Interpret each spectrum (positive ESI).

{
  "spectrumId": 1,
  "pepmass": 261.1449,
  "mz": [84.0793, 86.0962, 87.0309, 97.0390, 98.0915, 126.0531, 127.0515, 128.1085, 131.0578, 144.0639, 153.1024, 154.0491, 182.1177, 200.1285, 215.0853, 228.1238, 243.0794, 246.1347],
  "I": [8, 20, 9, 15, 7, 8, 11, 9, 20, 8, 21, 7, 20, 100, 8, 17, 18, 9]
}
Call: Ion C11H21N2O5+, likely [M+H]+ of C11H20N2O5; structure open. A better scan would help confirm this. (p = 0.75). tR 26 s.
Annotated peaks: m/z 86.0962 C5H12N+ (C6H9NO5 lost); m/z 97.0390 C4H5N2O+ (C7H16O4 lost); m/z 127.0515 C5H7N2O2+ (C6H14O3 lost); m/z 153.1024 C8H13N2O+ (C3H8O4 lost); m/z 182.1177 C10H16NO2+ (CH5NO3 lost); m/z 200.1285 C10H18NO3+ (CH3NO2 lost)

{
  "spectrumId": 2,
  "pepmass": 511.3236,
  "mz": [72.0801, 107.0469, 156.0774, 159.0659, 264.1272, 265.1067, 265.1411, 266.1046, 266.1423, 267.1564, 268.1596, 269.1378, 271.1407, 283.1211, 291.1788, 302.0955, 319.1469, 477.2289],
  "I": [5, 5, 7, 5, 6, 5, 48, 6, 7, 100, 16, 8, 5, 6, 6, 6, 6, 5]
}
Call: Ion formula C26H48NaO8+; adduct and structure open. A better scan would help confirm this. (p = 0.96). tR 198 s.
Annotated peaks: m/z 107.0469 C5H8NaO+; m/z 159.0659 C7H11O4+; m/z 265.1411 C13H22NaO4+; m/z 267.1564 C13H24NaO4+; m/z 271.1407 C10H23O8+; m/z 291.1788 C14H27O6+

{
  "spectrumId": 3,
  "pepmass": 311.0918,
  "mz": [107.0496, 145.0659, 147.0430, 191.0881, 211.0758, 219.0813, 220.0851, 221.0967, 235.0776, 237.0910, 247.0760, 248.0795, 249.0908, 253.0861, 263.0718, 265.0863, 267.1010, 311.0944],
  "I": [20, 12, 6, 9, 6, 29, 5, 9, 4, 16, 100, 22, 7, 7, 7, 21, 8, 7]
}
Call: Ion C18H15O5+, likely [M+H]+ of C18H14O5; structure open. (p = 0.87). tR 212 s.
Annotated peaks: m/z 107.0496 C7H7O+; m/z 145.0659 C10H9O+ (C8H6O4 lost); m/z 147.0430 C9H7O2+ (C9H8O3 lost); m/z 211.0758 C14H11O2+ (C4H4O3 lost); m/z 219.0813 C16H11O+ (C2H4O4 lost); m/z 221.0967 C16H13O+ (C2H2O4 lost); m/z 237.0910 C16H13O2+ (C2H2O3 lost); m/z 247.0760 C17H11O2+ (CH2O2 + H2O lost); m/z 249.0908 C17H13O2+ (CH2O3 lost); m/z 253.0861 C16H13O3+ (C2H2O2 lost); m/z 263.0718 C17H11O3+ (CH4O2 lost); m/z 265.0863 C17H13O3+ (CH2O2 lost); m/z 267.1010 C17H15O3+ (CO2 lost); m/z 311.0944 C18H15O5+ (precursor)

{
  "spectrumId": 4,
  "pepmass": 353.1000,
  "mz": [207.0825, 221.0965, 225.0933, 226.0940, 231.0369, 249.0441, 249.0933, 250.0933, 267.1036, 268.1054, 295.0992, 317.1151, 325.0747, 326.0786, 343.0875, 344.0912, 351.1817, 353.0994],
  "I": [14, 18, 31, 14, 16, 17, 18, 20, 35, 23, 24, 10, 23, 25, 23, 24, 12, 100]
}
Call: Best ion formula, uncertain: C18H18NaO6+. A better scan would help confirm this. tR 222 s.

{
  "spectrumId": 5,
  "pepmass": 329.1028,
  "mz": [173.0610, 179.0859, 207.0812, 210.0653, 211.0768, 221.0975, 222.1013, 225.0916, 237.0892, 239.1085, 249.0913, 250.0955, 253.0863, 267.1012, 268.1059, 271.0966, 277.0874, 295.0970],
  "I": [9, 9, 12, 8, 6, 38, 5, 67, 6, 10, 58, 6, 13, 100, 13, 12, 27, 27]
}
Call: Ion C18H17O6+, likely [M+H]+ of C18H16O6; structure open. (p = 0.79). tR 221 s.
Annotated peaks: m/z 173.0610 C11H9O2+ (C7H8O4 lost); m/z 179.0859 C14H11+ (C4H6O6 lost); m/z 207.0812 C15H11O+ (C3H6O5 lost); m/z 211.0768 C14H11O2+ (C4H6O4 lost); m/z 221.0975 C16H13O+ (C2H4O5 lost); m/z 225.0916 C15H13O2+ (C3H4O4 lost); m/z 239.1085 C16H15O2+ (C2H2O4 lost); m/z 249.0913 C17H13O2+ (CH4O4 lost); m/z 253.0863 C16H13O3+ (C2H4O3 lost); m/z 267.1012 C17H15O3+ (CH2O3 lost); m/z 271.0966 C16H15O4+ (C2H2O2 lost)

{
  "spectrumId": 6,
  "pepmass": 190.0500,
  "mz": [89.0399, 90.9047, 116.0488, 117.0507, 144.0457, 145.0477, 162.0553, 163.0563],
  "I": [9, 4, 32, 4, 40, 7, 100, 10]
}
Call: [M+H]+ of C10H7NO3; a weak lead is Kynurenic acid, O=C(O)c1cc(=O)c2ccccc2[nH]1 or something close to it. (p = 0.53). tR 92 s.
Annotated peaks: m/z 89.0399 C7H5+ (C3H3NO3 lost); m/z 116.0488 C8H6N+ (C2H2O3 lost); m/z 144.0457 C9H6NO+ (CH2O2 lost); m/z 162.0553 C9H8NO2+ (CO lost)
Candidates for C10H7NO3 [M+H]+, with the chance of each: Kynurenic acid, O=C(O)c1cc(=O)c2ccccc2[nH]1: 0.39; 8-hydroxy-2-quinolinecarboxylic acid, O=C(O)c1ccc2cccc(O)c2n1: 0.05; other: 0.56

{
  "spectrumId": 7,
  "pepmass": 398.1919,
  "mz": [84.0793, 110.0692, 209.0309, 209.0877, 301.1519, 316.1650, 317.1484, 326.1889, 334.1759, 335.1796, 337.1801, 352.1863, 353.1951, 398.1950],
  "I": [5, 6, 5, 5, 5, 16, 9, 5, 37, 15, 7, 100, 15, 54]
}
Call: Precursor loses CH2O2 to 352.1863, CH2O2 + H2O to 334.1759. tR 160 s.

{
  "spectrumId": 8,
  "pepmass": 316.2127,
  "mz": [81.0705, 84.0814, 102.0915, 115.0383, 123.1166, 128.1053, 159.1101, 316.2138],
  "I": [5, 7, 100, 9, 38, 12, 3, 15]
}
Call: Ion C16H30NO5+, likely [M+H]+ of C16H29NO5; structure open. Likely class: Fatty Acyls. (p = 0.90). tR 153 s.
Annotated peaks: m/z 81.0705 C6H9+; m/z 84.0814 C5H10N+; m/z 102.0915 C5H12NO+; m/z 115.0383 C5H7O3+; m/z 123.1166 C9H15+ (C7H15NO5 lost); m/z 316.2138 C16H30NO5+ (precursor)
Candidates for C16H29NO5 [M+H]+, with the chance of each: COC(=O)CCC(=O)OCCN1C(C)(C)CC(O)CC1(C)C: 0.11; CC1(C)CC(OC(=O)CCCC(=O)O)CC(C)(C)N1CCO (in silico): 0.03; COC(=O)CCC(=O)OC1CC(C)(C)N(CCO)C(C)(C)C1 (in silico): 0.03; other: 0.83

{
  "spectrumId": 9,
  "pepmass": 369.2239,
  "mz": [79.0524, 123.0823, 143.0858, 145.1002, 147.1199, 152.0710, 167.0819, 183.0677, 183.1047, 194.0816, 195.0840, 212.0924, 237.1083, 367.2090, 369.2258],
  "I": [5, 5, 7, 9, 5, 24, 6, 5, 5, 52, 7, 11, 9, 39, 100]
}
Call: Best ion formula, uncertain: C18H34NaO6+. A better scan would help confirm this. tR 232 s.

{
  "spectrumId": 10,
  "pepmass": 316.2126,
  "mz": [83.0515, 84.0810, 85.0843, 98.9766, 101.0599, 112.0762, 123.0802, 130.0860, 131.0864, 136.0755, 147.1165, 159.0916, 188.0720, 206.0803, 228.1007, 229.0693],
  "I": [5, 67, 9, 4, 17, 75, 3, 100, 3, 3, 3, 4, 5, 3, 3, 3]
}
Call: Ion C16H30NO5+, likely [M+H]+ of C16H29NO5; structure open. (p = 0.71). tR 191 s.
Annotated peaks: m/z 84.0810 C5H10N+; m/z 101.0599 C5H9O2+; m/z 112.0762 C6H10NO+; m/z 130.0860 C6H12NO2+ (C10H18O3 lost)

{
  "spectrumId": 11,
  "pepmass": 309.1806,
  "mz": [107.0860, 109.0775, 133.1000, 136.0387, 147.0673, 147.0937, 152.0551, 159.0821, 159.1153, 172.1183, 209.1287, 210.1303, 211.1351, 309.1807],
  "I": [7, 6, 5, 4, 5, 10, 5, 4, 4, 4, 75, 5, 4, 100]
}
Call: Best ion formula, uncertain: C16H25N2O4+. A better scan would help confirm this. (p = 0.71). tR 166 s.
Annotated peaks: m/z 107.0860 C8H11+; m/z 136.0387 C7H6NO2+ (C9H19NO2 lost); m/z 209.1287 C11H17N2O2+ (C5H8O2 lost); m/z 309.1807 C16H25N2O4+ (precursor)

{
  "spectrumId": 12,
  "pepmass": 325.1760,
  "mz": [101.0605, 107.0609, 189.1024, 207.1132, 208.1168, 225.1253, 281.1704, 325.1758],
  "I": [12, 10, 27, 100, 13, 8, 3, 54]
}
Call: Tentative formulas, best first: C16H25N2O5+ (score 0.66, explains 94%). If right, neutral C16H24N2O5, [M+H]+. Under C16H25N2O5+: peaks explained: 225.1253 C11H17N2O3+, 207.1132 C11H15N2O2+, 189.1024 C11H13N2O+, 107.0609 C6H7N2+, 101.0605 C5H9O2+. tR 147 s.

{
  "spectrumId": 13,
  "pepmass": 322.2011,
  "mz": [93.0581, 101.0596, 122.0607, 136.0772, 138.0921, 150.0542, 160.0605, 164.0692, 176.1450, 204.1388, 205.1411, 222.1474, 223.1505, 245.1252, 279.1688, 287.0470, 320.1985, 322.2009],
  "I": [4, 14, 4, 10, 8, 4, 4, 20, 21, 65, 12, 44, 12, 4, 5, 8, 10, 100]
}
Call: Ion C18H28NO4+, likely [M+H]+ of C18H27NO4; structure open. A better scan would help confirm this. (p = 0.72). tR 191 s.
Annotated peaks: m/z 101.0596 C5H9O2+; m/z 122.0607 C7H8NO+; m/z 138.0921 C8H12NO+ (C10H16O3 lost); m/z 150.0542 C8H8NO2+ (C10H20O2 lost); m/z 160.0605 C6H10NO4+ (C12H18 lost); m/z 204.1388 C13H18NO+ (C5H10O3 lost); m/z 222.1474 C13H20NO2+ (C5H8O2 lost)

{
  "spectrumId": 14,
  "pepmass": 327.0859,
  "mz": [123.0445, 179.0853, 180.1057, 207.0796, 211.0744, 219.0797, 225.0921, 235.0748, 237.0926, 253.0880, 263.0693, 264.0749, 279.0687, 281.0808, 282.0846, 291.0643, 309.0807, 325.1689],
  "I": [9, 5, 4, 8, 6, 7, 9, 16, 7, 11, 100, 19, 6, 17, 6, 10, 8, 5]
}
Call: Ion C18H15O6+, likely [M+H]+ of C18H14O6; structure open. (p = 0.83). tR 178 s.
Annotated peaks: m/z 123.0445 C7H7O2+; m/z 179.0853 C14H11+ (C4H4O6 lost); m/z 207.0796 C15H11O+ (C3H4O5 lost); m/z 211.0744 C14H11O2+ (C4H4O4 lost); m/z 219.0797 C16H11O+ (C2H4O5 lost); m/z 225.0921 C15H13O2+ (C3H2O4 lost); m/z 235.0748 C16H11O2+ (C2H4O4 lost); m/z 237.0926 C16H13O2+ (C2H2O4 lost); m/z 253.0880 C16H13O3+ (C2H2O3 lost); m/z 263.0693 C17H11O3+ (CH2O2 + H2O lost); m/z 281.0808 C17H13O4+ (CH2O2 lost); m/z 291.0643 C18H11O4+ (2 H2O lost)

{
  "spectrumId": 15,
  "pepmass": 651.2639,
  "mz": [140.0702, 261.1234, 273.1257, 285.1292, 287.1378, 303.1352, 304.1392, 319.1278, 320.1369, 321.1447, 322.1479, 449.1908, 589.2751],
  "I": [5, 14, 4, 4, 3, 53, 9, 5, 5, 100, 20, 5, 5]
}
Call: Best ion formula, uncertain: C33H39N4O10+. (p = 0.64). tR 205 s.
Annotated peaks: m/z 140.0702 C7H10NO2+; m/z 261.1234 C14H17N2O3+; m/z 303.1352 C16H19N2O4+; m/z 319.1278 C16H19N2O5+; m/z 321.1447 C16H21N2O5+

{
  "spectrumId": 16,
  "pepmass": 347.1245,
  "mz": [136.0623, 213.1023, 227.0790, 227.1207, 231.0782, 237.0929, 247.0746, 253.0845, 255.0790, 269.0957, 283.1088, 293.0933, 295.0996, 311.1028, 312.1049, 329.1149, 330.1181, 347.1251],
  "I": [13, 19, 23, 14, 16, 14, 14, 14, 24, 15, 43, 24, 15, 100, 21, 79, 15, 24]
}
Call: Best ion formula, uncertain: C17H19N2O6+. (p = 0.62). tR 209 s.
Annotated peaks: m/z 213.1023 C13H13N2O+ (C4H6O5 lost); m/z 231.0782 C12H11N2O3+ (C5H8O3 lost); m/z 237.0929 C16H13O2+ (CH6N2O4 lost); m/z 253.0845 C16H13O3+ (CH6N2O3 lost); m/z 283.1088 C16H15N2O3+ (CH2O2 + H2O lost); m/z 293.0933 C17H13N2O3+ (3 H2O lost); m/z 311.1028 C17H15N2O4+ (2 H2O lost); m/z 329.1149 C17H17N2O5+ (H2O lost); m/z 347.1251 C17H19N2O6+ (precursor)

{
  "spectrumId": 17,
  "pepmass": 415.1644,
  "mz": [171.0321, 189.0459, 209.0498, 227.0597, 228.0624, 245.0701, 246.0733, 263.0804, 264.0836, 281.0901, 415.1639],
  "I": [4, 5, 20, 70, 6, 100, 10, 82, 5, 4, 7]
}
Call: Tentative formulas, best first: C17H27N4O6S+ (score 0.09, explains 98%). tR 215 s.

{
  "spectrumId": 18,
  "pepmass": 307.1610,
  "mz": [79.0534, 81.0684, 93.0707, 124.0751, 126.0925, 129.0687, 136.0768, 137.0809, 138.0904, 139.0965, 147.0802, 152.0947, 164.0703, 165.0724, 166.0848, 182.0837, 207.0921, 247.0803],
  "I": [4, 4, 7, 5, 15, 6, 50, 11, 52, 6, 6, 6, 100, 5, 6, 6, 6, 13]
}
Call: Fragments with one fitting formula: 136.0768 C8H10NO+, 126.0925 C7H12NO+, 93.0707 C7H9+. tR 208 s.

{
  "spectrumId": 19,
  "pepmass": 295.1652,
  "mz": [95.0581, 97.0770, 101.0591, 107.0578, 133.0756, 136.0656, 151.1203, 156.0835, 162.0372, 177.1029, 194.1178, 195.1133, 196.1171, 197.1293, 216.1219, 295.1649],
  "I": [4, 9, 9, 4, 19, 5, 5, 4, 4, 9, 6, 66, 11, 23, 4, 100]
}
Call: Best ion formula, uncertain: C15H23N2O4+. A better scan would help confirm this. (p = 0.78). tR 152 s.
Annotated peaks: m/z 97.0770 C5H9N2+ (C10H14O4 lost); m/z 101.0591 C5H9O2+ (C10H14N2O2 lost); m/z 133.0756 C8H9N2+ (C7H14O4 lost); m/z 177.1029 C10H13N2O+ (C5H10O3 lost); m/z 194.1178 C11H16NO2+ (C4H7NO2 lost); m/z 195.1133 C10H15N2O2+ (C5H8O2 lost); m/z 197.1293 C10H17N2O2+ (C5H6O2 lost); m/z 216.1219 C10H18NO4+ (C5H5N lost); m/z 295.1649 C15H23N2O4+ (precursor)

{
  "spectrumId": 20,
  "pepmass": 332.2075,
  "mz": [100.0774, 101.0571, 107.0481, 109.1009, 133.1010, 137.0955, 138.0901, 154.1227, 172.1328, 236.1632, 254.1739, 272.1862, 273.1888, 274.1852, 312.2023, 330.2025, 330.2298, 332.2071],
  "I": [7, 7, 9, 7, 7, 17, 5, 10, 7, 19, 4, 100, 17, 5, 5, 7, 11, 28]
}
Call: Ion C16H30NO6+, likely [M+H]+ of C16H29NO6; structure open. (p = 0.74). tR 185 s.
Annotated peaks: m/z 107.0481 C7H7O+; m/z 109.1009 C8H13+; m/z 133.1010 C10H13+ (C6H17NO6 lost); m/z 137.0955 C9H13O+ (C7H17NO5 lost); m/z 154.1227 C9H16NO+ (C7H14O5 lost); m/z 172.1328 C9H18NO2+ (C7H12O4 lost); m/z 236.1632 C14H22NO2+ (C2H8O4 lost); m/z 254.1739 C14H24NO3+ (C2H6O3 lost); m/z 272.1862 C14H26NO4+ (C2H4O2 lost); m/z 332.2071 C16H30NO6+ (precursor)

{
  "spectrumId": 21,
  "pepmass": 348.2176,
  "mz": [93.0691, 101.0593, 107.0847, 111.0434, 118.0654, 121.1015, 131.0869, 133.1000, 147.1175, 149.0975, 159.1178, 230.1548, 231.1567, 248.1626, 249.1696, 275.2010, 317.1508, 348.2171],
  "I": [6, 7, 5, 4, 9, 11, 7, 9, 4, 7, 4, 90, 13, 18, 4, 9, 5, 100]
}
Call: Best ion formula, uncertain: C20H30NO4+. A better scan would help confirm this. (p = 0.76). tR 230 s.
Annotated peaks: m/z 93.0691 C7H9+; m/z 101.0593 C5H9O2+; m/z 107.0847 C8H11+; m/z 111.0434 C6H7O2+; m/z 118.0654 C8H8N+; m/z 121.1015 C9H13+; m/z 131.0869 C10H11+; m/z 133.1000 C10H13+; m/z 147.1175 C11H15+; m/z 149.0975 C10H13O+ (C10H17NO3 lost); m/z 159.1178 C12H15+ (C8H15NO4 lost); m/z 230.1548 C15H20NO+ (C5H10O3 lost); m/z 275.2010 C18H27O2+ (C2H3NO2 lost); m/z 348.2171 C20H30NO4+ (precursor)

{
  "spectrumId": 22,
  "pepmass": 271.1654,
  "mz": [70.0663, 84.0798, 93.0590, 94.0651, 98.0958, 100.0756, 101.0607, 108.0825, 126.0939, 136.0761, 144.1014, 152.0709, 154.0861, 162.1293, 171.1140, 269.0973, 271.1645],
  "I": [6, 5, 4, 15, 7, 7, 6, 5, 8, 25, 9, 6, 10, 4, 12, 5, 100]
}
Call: Ion C13H23N2O4+, likely [M+H]+ of C13H22N2O4; structure open. (p = 0.75). tR 148 s.
Annotated peaks: m/z 70.0663 C4H8N+; m/z 84.0798 C5H10N+ (C8H13NO4 lost); m/z 94.0651 C6H8N+ (C7H15NO4 lost); m/z 98.0958 C6H12N+ (C7H11NO4 lost); m/z 100.0756 C5H10NO+ (C8H13NO3 lost); m/z 101.0607 C5H9O2+ (C8H14N2O2 lost); m/z 136.0761 C8H10NO+ (C5H13NO3 lost); m/z 144.1014 C7H14NO2+ (C6H9NO2 lost); m/z 152.0709 C8H10NO2+ (C5H13NO2 lost); m/z 154.0861 C8H12NO2+ (C5H11NO2 lost); m/z 171.1140 C8H15N2O2+ (C5H8O2 lost); m/z 271.1645 C13H23N2O4+ (precursor)
Candidates for C13H22N2O4 [M+H]+, with the chance of each: O=C(O)CCCCN=CCC=NCCCCC(=O)O (in silico): 0.10; other: 0.90

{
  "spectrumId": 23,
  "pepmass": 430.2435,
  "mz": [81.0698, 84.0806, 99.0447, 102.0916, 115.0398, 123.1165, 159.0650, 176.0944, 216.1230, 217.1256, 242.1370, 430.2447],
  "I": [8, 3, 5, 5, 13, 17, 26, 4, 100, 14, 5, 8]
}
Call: Likely COC(=O)CCC(=O)OCCN1C(C)(C)CC(OC(=O)CCC(=O)OC)CC1(C)C (C21H35NO8, [M+H]+). Likely class: Carboxylic acids and derivatives. (p = 0.78). tR 209 s.
Annotated peaks: m/z 81.0698 C6H9+; m/z 99.0447 C5H7O2+; m/z 102.0916 C5H12NO+; m/z 115.0398 C5H7O3+; m/z 123.1165 C9H15+; m/z 159.0650 C7H11O4+; m/z 216.1230 C10H18NO4+; m/z 242.1370 C12H20NO4+ (C9H16O4 lost); m/z 430.2447 C21H36NO8+ (precursor)
Candidates for C21H35NO8 [M+H]+, with the chance of each: COC(=O)CCC(=O)OCCN1C(C)(C)CC(OC(=O)CCC(=O)OC)CC1(C)C: 0.78; other: 0.22

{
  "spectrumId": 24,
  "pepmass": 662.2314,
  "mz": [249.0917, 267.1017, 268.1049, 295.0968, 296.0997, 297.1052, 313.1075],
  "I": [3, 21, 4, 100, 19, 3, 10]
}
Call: Tentative formulas, best first: C28H40NO17+ (score 0.36, explains 100%). tR 224 s.

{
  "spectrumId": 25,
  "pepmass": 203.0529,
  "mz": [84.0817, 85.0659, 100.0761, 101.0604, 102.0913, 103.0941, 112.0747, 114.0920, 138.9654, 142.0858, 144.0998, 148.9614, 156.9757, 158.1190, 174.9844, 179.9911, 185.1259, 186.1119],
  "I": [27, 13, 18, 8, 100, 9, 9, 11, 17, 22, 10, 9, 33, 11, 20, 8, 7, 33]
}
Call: Reads as inorganic or metal-containing ion. A better scan would help confirm this. (p = 0.78). tR 14 s.

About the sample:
Sample origin: Ceratotherium simum simum
Instrument: maXis
Preparation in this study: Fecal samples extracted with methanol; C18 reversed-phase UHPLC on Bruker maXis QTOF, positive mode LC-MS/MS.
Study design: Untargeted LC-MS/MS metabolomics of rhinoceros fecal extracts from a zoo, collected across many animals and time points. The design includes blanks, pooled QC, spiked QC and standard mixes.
Sample metadata: extract: methanol; material: feces; method: C18 UHPLC, Bruker maXis QTOF, positive mode
Title: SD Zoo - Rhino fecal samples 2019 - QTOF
